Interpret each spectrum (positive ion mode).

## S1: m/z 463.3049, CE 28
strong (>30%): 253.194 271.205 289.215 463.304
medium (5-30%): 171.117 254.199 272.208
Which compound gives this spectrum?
C27H43O6+; most likely C27H42O6 as [M+H]+. No structure assigned. Confidence 0.84.
Annotated peaks: 463.304 C27H43O6+ precursor | 289.215 C19H29O2+ | 271.205 C19H27O+ | 253.194 C19H25+ | 171.117 C13H15+

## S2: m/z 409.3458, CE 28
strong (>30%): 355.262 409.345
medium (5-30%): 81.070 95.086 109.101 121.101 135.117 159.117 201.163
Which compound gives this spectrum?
Ion formula C29H45O+; adduct and structure open. This ion alone may not settle the call. Confidence 0.94.
Annotated peaks: 409.345 C29H45O+ precursor | 201.163 C15H21+ | 159.117 C12H15+ | 135.117 C10H15+ | 121.101 C9H13+ | 109.101 C8H13+ | 95.086 C7H11+ | 81.070 C6H9+

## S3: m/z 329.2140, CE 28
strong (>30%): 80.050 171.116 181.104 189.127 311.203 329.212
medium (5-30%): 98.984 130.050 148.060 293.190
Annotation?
Neutral losses: H2O to 311.203. By mass alone: 148.060 C5H10NO4+, 80.050 C5H6N+. Formula candidates: C18H33O3S+ 0.14.
